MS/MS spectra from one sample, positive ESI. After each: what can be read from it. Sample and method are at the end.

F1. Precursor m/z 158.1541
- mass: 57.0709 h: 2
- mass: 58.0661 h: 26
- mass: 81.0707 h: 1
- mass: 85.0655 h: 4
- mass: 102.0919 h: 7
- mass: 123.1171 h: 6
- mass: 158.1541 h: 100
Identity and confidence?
[M+H]+ of C9H19NO, probably 2,2,6,6-Tetramethyl-4-piperidinol, CC1(C)CC(O)CC(C)(C)N1. Elutes at 7.4 min.
Structure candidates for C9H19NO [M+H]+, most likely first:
  2,2,6,6-Tetramethyl-4-piperidinol, CC1(C)CC(O)CC(C)(C)N1: 77%
  something else: 23%
Fragment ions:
  57.0709: C4H9+
  58.0661: C3H8N+
  81.0707: C6H9+
  85.0655: C5H9O+
  102.0919: C5H12NO+
  123.1171: C9H15+
  158.1541: precursor

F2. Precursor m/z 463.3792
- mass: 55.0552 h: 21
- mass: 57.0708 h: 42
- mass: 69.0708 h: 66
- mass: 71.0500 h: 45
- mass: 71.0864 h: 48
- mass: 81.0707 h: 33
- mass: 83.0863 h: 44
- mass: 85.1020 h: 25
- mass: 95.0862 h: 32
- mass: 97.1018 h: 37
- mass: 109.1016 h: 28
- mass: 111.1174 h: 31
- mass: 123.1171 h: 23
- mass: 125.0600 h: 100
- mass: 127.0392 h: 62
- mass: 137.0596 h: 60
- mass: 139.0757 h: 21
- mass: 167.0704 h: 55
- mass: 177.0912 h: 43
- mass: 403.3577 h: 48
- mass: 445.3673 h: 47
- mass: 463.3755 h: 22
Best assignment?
C29H51O4+; most likely C29H50O4 as [M+H]+. No structure assigned. Elutes at 7.4 min.
Structure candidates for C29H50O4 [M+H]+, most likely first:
  Alpha-Tocospiro A, CC(=O)C1(O)C(C)=C(C)C(=O)C12CCC(C)(CCCC(C)CCCC(C)CCCC(C)C)O2: 25%
  CC(=O)C12OC(C)(CCCC(C)CCCC(C)CCCC(C)C)CCC1(O)C(=O)C(C)=C2C: 18%
  CC1=C(C)C(=O)C2(CCC(C)(O)CCCC(C)CCCC(C)CCCC(C)C)OC2(C)C1=O: 15%
  something else: 42%
Fragment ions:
  55.0552: C4H7+
  57.0708: C4H9+
  69.0708: C5H9+
  71.0500: C4H7O+
  71.0864: C5H11+
  81.0707: C6H9+
  83.0863: C6H11+
  85.1020: C6H13+
  95.0862: C7H11+
  97.1018: C7H13+
  109.1016: C8H13+
  111.1174: C8H15+
  123.1171: C9H15+
  125.0600: C7H9O2+
  127.0392: C6H7O3+
  137.0596: C8H9O2+
  139.0757: C8H11O2+
  167.0704: C9H11O3+
  177.0912: C11H13O2+
  403.3577: C27H47O2+
  463.3755: precursor

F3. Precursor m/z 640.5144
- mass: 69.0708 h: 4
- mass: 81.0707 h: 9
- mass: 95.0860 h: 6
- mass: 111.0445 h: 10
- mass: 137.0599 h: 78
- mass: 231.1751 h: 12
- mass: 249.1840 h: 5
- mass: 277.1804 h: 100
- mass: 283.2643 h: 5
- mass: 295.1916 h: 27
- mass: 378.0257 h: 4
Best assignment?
C37H70NO7+; most likely C37H66O7 as [M+NH4]+. No structure assigned. Elutes at 7.4 min.
Structure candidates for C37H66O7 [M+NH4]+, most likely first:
  Bullatacin, CCCCCCCCCCC(O)C1CCC(C2CCC(C(O)CCCCCCCCCCC(O)CC3=CC(C)OC3=O)O2)O1: 12%
  Bullatacinone, CCCCCCCCCCC(O)C1CCC(C2CCC(C(O)CCCCCCCCCCC3CC(CC(C)=O)C(=O)O3)O2)O1: 6%
  CCCCCCCCCCC(O)C1CCC(C2CC(O)C(C(O)CCCCCCCCCCCCC3=CC(C)OC3=O)O2)O1: 4%
  CCCCCCCCCCCCC(O)C1CCC(C(O)CC(O)CCCCCCCCCC(=O)CCC2=CC(C)OC2=O)O1: 3%
  something else: 75%
Fragment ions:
  69.0708: C5H9+
  81.0707: C6H9+
  95.0860: C7H11+
  111.0445: C6H7O2+
  137.0599: C8H9O2+
  231.1751: C16H23O+
  277.1804: C17H25O3+
  283.2643: C18H35O2+
  295.1916: C17H27O4+

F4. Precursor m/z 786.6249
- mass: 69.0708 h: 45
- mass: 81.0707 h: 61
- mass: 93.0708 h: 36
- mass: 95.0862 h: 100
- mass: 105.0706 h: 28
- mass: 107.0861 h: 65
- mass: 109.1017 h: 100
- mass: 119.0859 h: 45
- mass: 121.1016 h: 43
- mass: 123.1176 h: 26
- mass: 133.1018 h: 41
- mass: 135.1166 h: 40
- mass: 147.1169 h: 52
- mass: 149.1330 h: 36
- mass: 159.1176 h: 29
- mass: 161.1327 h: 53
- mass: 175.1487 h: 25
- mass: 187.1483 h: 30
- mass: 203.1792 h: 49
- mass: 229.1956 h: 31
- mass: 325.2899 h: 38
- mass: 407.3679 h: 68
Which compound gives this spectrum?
By mass alone: 161.1327 C12H17+, 159.1176 C12H15+, 149.1330 C11H17+, 147.1169 C11H15+, 133.1018 C10H13+, 123.1176 C9H15+, 121.1016 C9H13+, 119.0859 C9H11+, 109.1017 C8H13+, 107.0861 C8H11+, 105.0706 C8H9+, 95.0862 C7H11+, 93.0708 C7H9+, 81.0707 C6H9+, 69.0708 C5H9+. Elutes at 7.6 min.

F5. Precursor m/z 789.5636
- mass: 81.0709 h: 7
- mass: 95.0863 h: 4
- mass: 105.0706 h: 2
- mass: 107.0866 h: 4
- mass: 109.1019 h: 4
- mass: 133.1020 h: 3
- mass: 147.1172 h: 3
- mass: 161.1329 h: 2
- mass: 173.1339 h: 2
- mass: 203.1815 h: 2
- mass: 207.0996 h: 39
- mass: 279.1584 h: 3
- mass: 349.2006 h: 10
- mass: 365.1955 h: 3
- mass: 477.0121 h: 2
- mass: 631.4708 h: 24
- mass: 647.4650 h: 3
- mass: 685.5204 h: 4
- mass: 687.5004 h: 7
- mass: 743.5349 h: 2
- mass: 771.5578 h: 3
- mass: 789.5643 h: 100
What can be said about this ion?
Tentative composition C48H78NaO7+. Elutes at 7.4 min.
Fragment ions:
  81.0709: C6H9+
  95.0863: C7H11+
  105.0706: C8H9+
  107.0866: C8H11+
  109.1019: C8H13+
  133.1020: C10H13+
  147.1172: C11H15+
  161.1329: C12H17+
  173.1339: C13H17+
  207.0996: C10H16NaO3+
  279.1584: C14H24NaO4+
  349.2006: C18H30NaO5+
  365.1955: C18H30NaO6+
  631.4708: C40H64NaO4+
  647.4650: C40H64NaO5+
  771.5578: C48H76NaO6+
  789.5643: precursor

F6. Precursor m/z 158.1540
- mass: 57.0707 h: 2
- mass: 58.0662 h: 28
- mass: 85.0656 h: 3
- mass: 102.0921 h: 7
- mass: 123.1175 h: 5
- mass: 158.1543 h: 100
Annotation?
[M+H]+ of C9H19NO, probably 2,2,6,6-Tetramethyl-4-piperidinol, CC1(C)CC(O)CC(C)(C)N1. Elutes at 7.5 min.
Structure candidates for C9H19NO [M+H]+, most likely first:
  2,2,6,6-Tetramethyl-4-piperidinol, CC1(C)CC(O)CC(C)(C)N1: 77%
  something else: 23%
Fragment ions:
  57.0707: C4H9+
  58.0662: C3H8N+
  85.0656: C5H9O+
  102.0921: C5H12NO+
  123.1175: C9H15+
  158.1543: precursor

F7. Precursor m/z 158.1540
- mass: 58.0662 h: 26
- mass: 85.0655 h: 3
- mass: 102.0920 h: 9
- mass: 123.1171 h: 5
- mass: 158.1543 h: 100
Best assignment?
[M+H]+ of C9H19NO, probably 2,2,6,6-Tetramethyl-4-piperidinol, CC1(C)CC(O)CC(C)(C)N1. Elutes at 7.4 min.
Structure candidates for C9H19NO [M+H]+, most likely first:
  2,2,6,6-Tetramethyl-4-piperidinol, CC1(C)CC(O)CC(C)(C)N1: 77%
  something else: 23%
Fragment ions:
  58.0662: C3H8N+
  85.0655: C5H9O+
  102.0920: C5H12NO+
  123.1171: C9H15+
  158.1543: precursor

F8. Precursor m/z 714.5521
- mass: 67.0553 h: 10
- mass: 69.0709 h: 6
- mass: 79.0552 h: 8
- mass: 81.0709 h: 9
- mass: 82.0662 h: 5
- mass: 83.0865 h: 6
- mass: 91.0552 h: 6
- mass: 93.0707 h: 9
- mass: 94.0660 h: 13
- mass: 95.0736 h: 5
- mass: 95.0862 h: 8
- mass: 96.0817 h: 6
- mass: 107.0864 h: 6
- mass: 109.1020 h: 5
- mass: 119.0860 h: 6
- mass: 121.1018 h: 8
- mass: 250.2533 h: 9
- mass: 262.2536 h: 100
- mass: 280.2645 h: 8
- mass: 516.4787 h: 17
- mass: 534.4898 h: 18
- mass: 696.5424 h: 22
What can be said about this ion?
A weak lead: HexCer 34:2;O3, C40H75NO9, [M+H]+. Elutes at 7.5 min.
Fragment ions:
  67.0553: C5H7+
  69.0709: C5H9+
  79.0552: C6H7+
  81.0709: C6H9+
  82.0662: C5H8N+
  83.0865: C6H11+
  91.0552: C7H7+
  93.0707: C7H9+
  94.0660: C6H8N+
  95.0862: C7H11+
  96.0817: C6H10N+
  107.0864: C8H11+
  109.1020: C8H13+
  119.0860: C9H11+
  121.1018: C9H13+
  250.2533: C17H32N+
  262.2536: C18H32N+
  280.2645: C18H34NO+
  516.4787: C34H62NO2+
  534.4898: C34H64NO3+
  696.5424: C40H74NO8+

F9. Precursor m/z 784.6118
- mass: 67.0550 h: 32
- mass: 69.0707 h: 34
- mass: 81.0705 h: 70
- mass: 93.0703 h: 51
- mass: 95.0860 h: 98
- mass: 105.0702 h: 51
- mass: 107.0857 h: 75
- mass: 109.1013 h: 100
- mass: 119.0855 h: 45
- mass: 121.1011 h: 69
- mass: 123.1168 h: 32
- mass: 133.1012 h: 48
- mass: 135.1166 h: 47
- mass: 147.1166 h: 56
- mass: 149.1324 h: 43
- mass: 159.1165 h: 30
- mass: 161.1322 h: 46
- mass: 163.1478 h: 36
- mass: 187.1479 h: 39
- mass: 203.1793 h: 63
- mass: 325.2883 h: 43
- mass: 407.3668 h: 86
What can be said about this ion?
By mass alone: 149.1324 C11H17+, 133.1012 C10H13+, 123.1168 C9H15+, 121.1011 C9H13+, 119.0855 C9H11+, 109.1013 C8H13+, 107.0857 C8H11+, 105.0702 C8H9+, 95.0860 C7H11+, 93.0703 C7H9+, 81.0705 C6H9+, 69.0707 C5H9+, 67.0550 C5H7+. Elutes at 7.5 min.

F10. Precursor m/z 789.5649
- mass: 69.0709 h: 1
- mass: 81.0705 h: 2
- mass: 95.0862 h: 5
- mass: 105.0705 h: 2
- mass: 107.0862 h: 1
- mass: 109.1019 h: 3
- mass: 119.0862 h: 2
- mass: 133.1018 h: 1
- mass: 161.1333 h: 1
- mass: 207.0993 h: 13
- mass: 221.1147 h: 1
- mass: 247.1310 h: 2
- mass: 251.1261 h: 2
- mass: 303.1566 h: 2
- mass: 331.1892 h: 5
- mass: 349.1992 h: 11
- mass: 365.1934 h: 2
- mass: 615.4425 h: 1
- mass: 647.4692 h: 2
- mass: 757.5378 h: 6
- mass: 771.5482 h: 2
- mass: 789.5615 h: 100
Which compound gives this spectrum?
By mass alone: 161.1333 C12H17+, 133.1018 C10H13+, 119.0862 C9H11+, 109.1019 C8H13+, 107.0862 C8H11+, 105.0705 C8H9+, 95.0862 C7H11+, 81.0705 C6H9+. Elutes at 7.5 min.

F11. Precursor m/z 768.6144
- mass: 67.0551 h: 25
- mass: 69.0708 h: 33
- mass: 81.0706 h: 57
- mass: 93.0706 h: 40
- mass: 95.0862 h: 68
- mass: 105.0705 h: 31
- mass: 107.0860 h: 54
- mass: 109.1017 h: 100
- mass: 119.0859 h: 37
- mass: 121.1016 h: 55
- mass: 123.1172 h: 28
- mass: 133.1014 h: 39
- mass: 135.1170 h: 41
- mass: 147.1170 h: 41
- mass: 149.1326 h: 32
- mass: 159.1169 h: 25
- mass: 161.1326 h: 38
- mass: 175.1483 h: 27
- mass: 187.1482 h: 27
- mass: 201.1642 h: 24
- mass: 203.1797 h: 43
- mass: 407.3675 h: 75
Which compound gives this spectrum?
C48H82NO6+; most likely C48H78O6 as [M+NH4]+. No structure assigned. Elutes at 7.5 min.
Fragment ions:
  67.0551: C5H7+
  69.0708: C5H9+
  81.0706: C6H9+
  93.0706: C7H9+
  95.0862: C7H11+
  105.0705: C8H9+
  107.0860: C8H11+
  109.1017: C8H13+
  119.0859: C9H11+
  121.1016: C9H13+
  123.1172: C9H15+
  133.1014: C10H13+
  135.1170: C10H15+
  147.1170: C11H15+
  149.1326: C11H17+
  159.1169: C12H15+
  161.1326: C12H17+
  175.1483: C13H19+
  187.1482: C14H19+
  201.1642: C15H21+
  203.1797: C15H23+
  407.3675: C30H47+

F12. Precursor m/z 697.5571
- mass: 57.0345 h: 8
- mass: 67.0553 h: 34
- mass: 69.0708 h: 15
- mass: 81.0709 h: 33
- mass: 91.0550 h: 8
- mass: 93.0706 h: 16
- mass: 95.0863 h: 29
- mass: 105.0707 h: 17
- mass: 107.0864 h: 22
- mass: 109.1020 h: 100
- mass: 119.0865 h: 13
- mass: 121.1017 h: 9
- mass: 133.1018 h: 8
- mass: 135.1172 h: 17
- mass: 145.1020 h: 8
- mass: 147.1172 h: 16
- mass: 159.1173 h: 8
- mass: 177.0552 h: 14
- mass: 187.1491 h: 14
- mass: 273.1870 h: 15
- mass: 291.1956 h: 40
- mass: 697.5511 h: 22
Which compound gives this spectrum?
By mass alone: 159.1173 C12H15+, 147.1172 C11H15+, 145.1020 C11H13+, 135.1172 C10H15+, 133.1018 C10H13+, 121.1017 C9H13+, 119.0865 C9H11+, 109.1020 C8H13+, 107.0864 C8H11+, 105.0707 C8H9+, 95.0863 C7H11+, 93.0706 C7H9+, 91.0550 C7H7+, 69.0708 C5H9+. Elutes at 7.5 min.

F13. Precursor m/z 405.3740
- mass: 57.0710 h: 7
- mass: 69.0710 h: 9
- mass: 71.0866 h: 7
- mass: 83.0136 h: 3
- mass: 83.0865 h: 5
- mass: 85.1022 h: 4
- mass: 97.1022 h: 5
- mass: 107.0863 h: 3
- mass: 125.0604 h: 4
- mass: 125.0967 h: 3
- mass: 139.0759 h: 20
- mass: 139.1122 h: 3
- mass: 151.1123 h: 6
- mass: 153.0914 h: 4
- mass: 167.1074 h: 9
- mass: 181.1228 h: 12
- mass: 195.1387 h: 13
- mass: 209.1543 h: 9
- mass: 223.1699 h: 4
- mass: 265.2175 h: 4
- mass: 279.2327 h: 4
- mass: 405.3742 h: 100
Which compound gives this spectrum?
Tentative formulas, best first: C27H49O2+ (score 0.88, explains 83%). Assuming C27H49O2+: fragment formulas: 279.2327 C18H31O2+, 265.2175 C17H29O2+, 223.1699 C14H23O2+, 209.1543 C13H21O2+, 195.1387 C12H19O2+, 181.1228 C11H17O2+, 167.1074 C10H15O2+, 153.0914 C9H13O2+, 151.1123 C10H15O+, 139.1122 C9H15O+, 139.0759 C8H11O2+, 125.0967 C8H13O+, 125.0604 C7H9O2+, 107.0863 C8H11+, 97.1022 C7H13+, 85.1022 C6H13+, 83.0865 C6H11+, 83.0136 C4H3O2+, 71.0866 C5H11+, 69.0710 C5H9+, 57.0710 C4H9+. Elutes at 7.5 min.

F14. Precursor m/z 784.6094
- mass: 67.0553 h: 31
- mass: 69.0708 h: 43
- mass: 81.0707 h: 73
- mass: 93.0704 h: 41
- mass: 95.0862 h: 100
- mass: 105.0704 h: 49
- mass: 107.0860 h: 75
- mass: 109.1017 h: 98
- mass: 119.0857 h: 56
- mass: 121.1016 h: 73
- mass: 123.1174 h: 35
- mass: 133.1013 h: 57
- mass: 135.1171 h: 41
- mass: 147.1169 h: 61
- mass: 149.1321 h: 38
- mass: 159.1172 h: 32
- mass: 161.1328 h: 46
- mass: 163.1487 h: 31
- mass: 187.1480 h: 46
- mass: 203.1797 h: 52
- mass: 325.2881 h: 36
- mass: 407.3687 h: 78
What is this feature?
By mass alone: 163.1487 C12H19+, 161.1328 C12H17+, 159.1172 C12H15+, 147.1169 C11H15+, 135.1171 C10H15+, 133.1013 C10H13+, 123.1174 C9H15+, 121.1016 C9H13+, 119.0857 C9H11+, 109.1017 C8H13+, 107.0860 C8H11+, 105.0704 C8H9+, 95.0862 C7H11+, 93.0704 C7H9+, 81.0707 C6H9+, 69.0708 C5H9+. Elutes at 7.4 min.

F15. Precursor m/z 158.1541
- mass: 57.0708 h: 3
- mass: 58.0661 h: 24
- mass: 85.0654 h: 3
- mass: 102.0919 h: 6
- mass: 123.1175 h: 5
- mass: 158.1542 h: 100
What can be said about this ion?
[M+H]+ of C9H19NO, probably 2,2,6,6-Tetramethyl-4-piperidinol, CC1(C)CC(O)CC(C)(C)N1. Elutes at 7.6 min.
Structure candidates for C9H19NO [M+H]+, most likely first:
  2,2,6,6-Tetramethyl-4-piperidinol, CC1(C)CC(O)CC(C)(C)N1: 77%
  something else: 23%
Fragment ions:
  57.0708: C4H9+
  58.0661: C3H8N+
  85.0654: C5H9O+
  102.0919: C5H12NO+
  123.1175: C9H15+
  158.1542: precursor

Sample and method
Species: Solanum melongena
MS platform: Q Exactive
Study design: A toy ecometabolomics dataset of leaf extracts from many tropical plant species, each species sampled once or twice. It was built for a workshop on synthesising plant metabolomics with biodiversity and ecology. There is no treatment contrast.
Sample: material: leaves; method: Q Exactive, reverse phase C18, ESI positive; extract: ethyl acetate (100%)
Study: sdiv ecometabolomics toydataset
MassIVE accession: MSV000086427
